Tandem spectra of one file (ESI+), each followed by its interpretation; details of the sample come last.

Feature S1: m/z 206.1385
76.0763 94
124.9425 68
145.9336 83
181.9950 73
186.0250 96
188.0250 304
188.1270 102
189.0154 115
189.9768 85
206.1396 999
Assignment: Tentative composition C9H20NO4+. A better scan would help confirm this. It comes off at 1.7 min.

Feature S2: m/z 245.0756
120.9720 86
170.1146 61
187.0199 493
195.0987 24
204.0476 999 C8H11FNO2S+ loss of C2H3N
205.0495 187
214.9232 65
226.9908 89
241.0592 78
Assignment: [M+CH3CN+H]+ of C8H10FNO2S; best candidate, uncertain: 4-(2-Aminoethyl)benzenesulfonyl fluoride, NCCc1ccc(S(=O)(=O)F)cc1. Another ion of the same compound would help confirm this. It comes off at 1.9 min.

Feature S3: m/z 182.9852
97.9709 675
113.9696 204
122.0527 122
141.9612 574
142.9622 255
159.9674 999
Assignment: Likely inorganic or metal-containing ion. It comes off at 2.0 min.

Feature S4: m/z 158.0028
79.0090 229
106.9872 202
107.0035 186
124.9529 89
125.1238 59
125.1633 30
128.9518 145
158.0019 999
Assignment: Likely inorganic or metal-containing ion. A better scan would help confirm this. It comes off at 2.1 min.

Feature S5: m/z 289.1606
143.0618 210
151.0699 339
195.1004 858 C9H13N3O2+•
196.1014 307
199.1180 191 C8H15N4O2+ loss of C2H6N2O2
225.1086 225 C8H13N6O2+ loss of C2H8O2
225.1217 210 C9H15N5O2+•
228.1199 332 C9H16N4O3+•
239.1290 204
257.1360 999 C9H17N6O3+ loss of CH4O
Assignment: [M+H]+ of C10H20N6O4; best candidate, uncertain: COCN(CO)c1nc(N)nc(N(COC)COC)n1. A better scan would help confirm this. It comes off at 2.3 min.
Structure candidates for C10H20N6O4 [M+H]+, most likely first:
53% COCN(CO)c1nc(N)nc(N(COC)COC)n1
4% COCNc1nc(N(C)OC)nc(N(COC)OC)n1
3% COCNc1nc(NCOC)nc(N(CO)COC)n1
40% not listed

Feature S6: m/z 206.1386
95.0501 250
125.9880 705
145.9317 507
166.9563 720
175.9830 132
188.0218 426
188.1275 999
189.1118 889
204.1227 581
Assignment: Mass differences fit NH3 to 189.1118, H2O to 188.1275. It comes off at 2.4 min.

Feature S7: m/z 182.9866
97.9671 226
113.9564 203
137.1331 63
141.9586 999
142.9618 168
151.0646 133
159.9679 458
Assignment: Probably not a sample metabolite as such: iron adduct ion, FeC5H7N2O2+. It comes off at 2.5 min.

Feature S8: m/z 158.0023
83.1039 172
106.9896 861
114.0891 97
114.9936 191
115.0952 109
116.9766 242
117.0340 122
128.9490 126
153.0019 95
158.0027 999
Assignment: Likely inorganic or metal-containing ion. A better scan would help confirm this. It comes off at 2.7 min.

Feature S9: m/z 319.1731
90.0548 160 C3H8NO2+
101.0599 135 C5H9O2+
151.0734 152
163.0760 277
181.0887 207
207.1081 188 C6H15N4O4+
225.1085 999 C8H13N6O2+ loss of C3H10O3
229.1090 128
239.1269 120
287.1479 521 C10H19N6O4+ loss of CH4O
Assignment: Tentatively COCN(CO)c1nc(NCO)nc(N(COC)COC)n1 or a related isomer (C11H22N6O5, [M+H]+). A better scan would help confirm this. It comes off at 2.7 min.
Structure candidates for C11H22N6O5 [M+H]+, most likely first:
24% COCN(CO)c1nc(NCO)nc(N(COC)COC)n1
19% COCNc1nc(N(CO)COC)nc(N(CO)COC)n1
57% not listed

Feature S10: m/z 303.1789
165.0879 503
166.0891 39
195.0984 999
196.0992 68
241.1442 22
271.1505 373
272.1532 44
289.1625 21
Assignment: Tentative composition C11H23N6O4+. A better scan would help confirm this. It comes off at 2.8 min.

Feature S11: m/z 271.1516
81.0745 60
97.0480 48
165.0867 706
166.0860 94
179.0992 46
194.9633 38
195.0987 999 C7H11N6O+ loss of C3H8O2
197.1239 43
241.1328 101
244.0871 35
Assignment: Tentative composition C10H19N6O3+. Another ion of the same compound would help confirm this. It comes off at 2.8 min.

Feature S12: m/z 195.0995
107.0483 62 C7H7O+ loss of C2H9NaO2
139.1489 62
139.9846 46
155.9808 94
165.0883 999 C8H14NaO2+ loss of CH2O
166.0890 78
170.9431 48
195.0990 356 C9H16NaO3+ precursor
Assignment: Tentative composition C9H16NaO3+. A better scan would help confirm this. It comes off at 2.8 min.

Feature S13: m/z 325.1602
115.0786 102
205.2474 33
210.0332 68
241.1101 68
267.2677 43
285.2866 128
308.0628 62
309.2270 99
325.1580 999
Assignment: Composition C11H22N6NaO4+; not identified further. Another ion of the same compound would help confirm this. It comes off at 2.8 min.

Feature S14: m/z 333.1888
163.0721 873
165.0879 86
177.0872 102
195.0996 209 C9H13N3O2+•
225.1090 999
226.1116 58
239.1247 170 C9H15N6O2+ loss of C3H10O3
271.1504 114 C10H19N6O3+ loss of C2H6O2
301.1610 538 C11H21N6O4+ loss of CH4O
302.1661 101
Assignment: Likely formula C12H24N6O5 ([M+H]+, ion C12H25N6O5+). It comes off at 3.0 min.
Structure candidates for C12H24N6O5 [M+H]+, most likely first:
47% COCN(COC)c1nc(NCO)nc(N(COC)COC)n1
30% COCNc1nc(N(CO)COC)nc(N(COC)COC)n1
23% not listed

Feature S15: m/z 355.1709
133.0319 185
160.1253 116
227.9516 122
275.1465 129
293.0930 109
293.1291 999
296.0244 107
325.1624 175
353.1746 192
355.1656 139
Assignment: Tentative composition C12H24N6NaO5+. Another ion of the same compound would help confirm this. Some main peaks are unassigned, so the spectrum may be mixed. It comes off at 3.0 min.

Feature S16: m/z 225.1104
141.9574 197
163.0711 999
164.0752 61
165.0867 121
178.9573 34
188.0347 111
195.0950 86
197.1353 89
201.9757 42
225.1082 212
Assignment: Composition C10H18NaO4+; not identified further. A better scan would help confirm this. Some main peaks are unassigned, so the spectrum may be mixed. It comes off at 3.0 min.

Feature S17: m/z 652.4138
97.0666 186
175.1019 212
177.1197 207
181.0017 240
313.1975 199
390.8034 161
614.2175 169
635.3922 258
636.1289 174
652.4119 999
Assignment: Composition C28H62NO15+; not identified further. A better scan would help confirm this. Some main peaks are unassigned, so the spectrum may be mixed. It comes off at 3.1 min.

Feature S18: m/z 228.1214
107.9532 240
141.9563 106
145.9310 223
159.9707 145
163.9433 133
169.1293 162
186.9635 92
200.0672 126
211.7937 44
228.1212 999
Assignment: Composition C9H19NNaO4+; not identified further. Another ion of the same compound would help confirm this. It comes off at 3.1 min.

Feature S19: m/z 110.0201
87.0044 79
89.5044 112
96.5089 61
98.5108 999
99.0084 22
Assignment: Probably not a sample metabolite as such: magnesium adduct ion, MgC2H7O2Na+. A better scan would help confirm this. It comes off at 3.1 min.

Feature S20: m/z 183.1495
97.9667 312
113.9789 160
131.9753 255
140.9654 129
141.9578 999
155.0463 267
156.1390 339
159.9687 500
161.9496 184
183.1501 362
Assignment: Composition C10H19N2O+; not identified further. A better scan would help confirm this. Some main peaks are unassigned, so the spectrum may be mixed. It comes off at 3.1 min.

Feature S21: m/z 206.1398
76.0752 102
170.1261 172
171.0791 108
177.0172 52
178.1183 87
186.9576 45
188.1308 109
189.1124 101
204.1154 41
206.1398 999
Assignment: Tentative composition C9H20NO4+. It comes off at 3.1 min.

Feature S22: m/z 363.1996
163.0727 688 C6H7N6+
165.0878 97
195.0976 130
207.0959 87
225.1093 999 C7H17N2O6+
239.1253 254 C11H17N3O3+•
271.1480 173
301.1606 898 C11H21N6O4+ loss of C2H6O2
302.1649 145
331.1761 91
Assignment: [M+H]+ of C13H26N6O6; best candidate, uncertain: COCN(CO)c1nc(N(CO)COC)nc(N(COC)COC)n1. It comes off at 3.2 min.
Structure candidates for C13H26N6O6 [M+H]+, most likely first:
51% COCN(CO)c1nc(N(CO)COC)nc(N(COC)COC)n1
8% COCN(COC)c1nc(N(CO)CO)nc(N(COC)COC)n1
41% not listed

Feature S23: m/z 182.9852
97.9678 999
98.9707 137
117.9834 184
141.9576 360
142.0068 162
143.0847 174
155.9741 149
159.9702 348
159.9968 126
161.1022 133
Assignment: Probably not a sample metabolite as such: iron adduct ion, FeC5H7N2O2+. It comes off at 3.3 min.

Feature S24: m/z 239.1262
81.0721 182
113.9636 180
163.0730 999 C8H12NaO2+ loss of C3H8O2
223.1574 125
Assignment: Tentative composition C11H20NaO4+. It comes off at 3.4 min.

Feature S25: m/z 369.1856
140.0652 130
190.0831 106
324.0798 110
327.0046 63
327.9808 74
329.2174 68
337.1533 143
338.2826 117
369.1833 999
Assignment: Composition C13H26N6NaO5+; not identified further. Another ion of the same compound would help confirm this. It comes off at 3.4 min.

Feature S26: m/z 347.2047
163.0721 595
177.0872 79
207.0982 82 C7H15N2O5+
209.1125 80 C7H17N2O5+
239.1252 999 C11H17N3O3+•
240.1278 145
283.1530 35
315.1783 499 C12H23N6O4+ loss of CH4O
316.1806 68
333.1923 39
Assignment: [M+H]+ of C13H26N6O5; best candidate, uncertain: COCNc1nc(N(COC)COC)nc(N(COC)COC)n1. It comes off at 3.4 min.
Structure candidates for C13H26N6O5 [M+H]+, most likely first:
68% COCNc1nc(N(COC)COC)nc(N(COC)COC)n1
32% not listed

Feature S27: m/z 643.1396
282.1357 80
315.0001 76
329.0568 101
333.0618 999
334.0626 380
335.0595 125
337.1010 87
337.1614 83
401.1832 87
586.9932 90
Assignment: Tentative composition C24H28N8NaO8S2+. A better scan would help confirm this. It comes off at 3.4 min.

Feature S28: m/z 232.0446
131.0595 173
143.9993 98
148.0756 120
148.9831 91
153.0417 110 C7H7NO3+•
167.0143 999 C8H4FO3+ loss of CH7NS
168.0139 83
212.0378 225 C9H10NO3S+ loss of HF
230.0481 754
232.0422 165 C9H11FNO3S+ precursor
Assignment: Likely formula C9H10FNO3S ([M+H]+, ion C9H11FNO3S+). It comes off at 3.4 min.
Structure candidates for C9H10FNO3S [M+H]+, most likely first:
18% 4-(2-formamidoethyl)benzenesulfonyl fluoride, O=CNCCc1ccc(S(=O)(=O)F)cc1
5% NC(=O)CCc1ccc(S(=O)(=O)F)cc1 (in silico)
77% not listed

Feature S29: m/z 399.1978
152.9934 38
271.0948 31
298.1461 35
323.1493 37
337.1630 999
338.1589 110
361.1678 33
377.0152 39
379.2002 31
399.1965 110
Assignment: Composition C14H28N6NaO6+; not identified further. Another ion of the same compound would help confirm this. It comes off at 3.5 min.

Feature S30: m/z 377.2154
163.0731 267 C6H7N6+
177.0882 557 C7H9N6+
207.0982 915
208.1013 185
239.1244 449 C8H19N2O6+
269.1356 909 C12H19N3O4+•
283.1504 999 C11H19N6O3+ loss of C3H10O3
284.1540 163
315.1783 147 C12H23N6O4+ loss of C2H6O2
345.1888 639 C13H25N6O5+ loss of CH4O
Assignment: Likely COCN(CO)c1nc(N(COC)COC)nc(N(COC)COC)n1 (C14H28N6O6, [M+H]+). Likely class: Organonitrogen compounds. It comes off at 3.5 min.
Structure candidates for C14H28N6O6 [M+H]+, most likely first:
78% COCN(CO)c1nc(N(COC)COC)nc(N(COC)COC)n1
5% COCN(COC)c1nc(N(COC)COC)nc(N(COC)OC)n1
17% not listed

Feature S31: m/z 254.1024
89.0590 193 C4H9O2+
143.1079 161
149.0255 999
191.0810 197
204.9905 235
214.2181 160
237.0405 177
237.0758 716 C12H13O5+ loss of NH3
237.1036 180
238.0740 150
Assignment: Tentative composition C12H16NO5+. It comes off at 3.5 min.

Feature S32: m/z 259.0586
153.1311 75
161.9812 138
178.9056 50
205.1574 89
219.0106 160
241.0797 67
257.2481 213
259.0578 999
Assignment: Tentative composition C12H12NaO5+. Another ion of the same compound would help confirm this. It comes off at 3.5 min.

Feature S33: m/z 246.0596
103.0544 55
131.0608 125
162.0923 66
167.0161 649
168.0188 68
184.0428 96
187.0231 105 C8H8FO2S+ loss of C2H5NO
226.0538 422 C10H12NO3S+ loss of HF
244.0644 650
246.0600 999 C10H13FNO3S+ precursor
Assignment: Composition C10H13FNO3S+; not identified further. It comes off at 3.5 min.

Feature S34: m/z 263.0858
131.0604 36
162.0884 36
167.0155 216 C8H7O2S+ loss of C2H9FN2O
184.0441 47 C5H11FNO3S+ loss of C5H5N
187.0229 28
226.0523 171
244.0648 152
246.0591 999 C10H13FNO3S+ loss of NH3
247.0603 80
248.0572 31
Assignment: Likely 4-(2-acetamidoethyl)benzenesulfonyl fluoride, CC(=O)NCCc1ccc(S(=O)(=O)F)cc1 (C10H12FNO3S, [M+NH4]+). It comes off at 3.5 min.
Structure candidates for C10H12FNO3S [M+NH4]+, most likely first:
74% 4-(2-acetamidoethyl)benzenesulfonyl fluoride, CC(=O)NCCc1ccc(S(=O)(=O)F)cc1
26% not listed

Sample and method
Sample origin: Homo sapiens
MS platform: maXis
Run details: dentition stage: Primary; clinical group: healthy, caries free; extract: methanol-water (4:1); method: C18 reverse phase, ESI positive, maXis; material: saliva
Study: Children Saliva
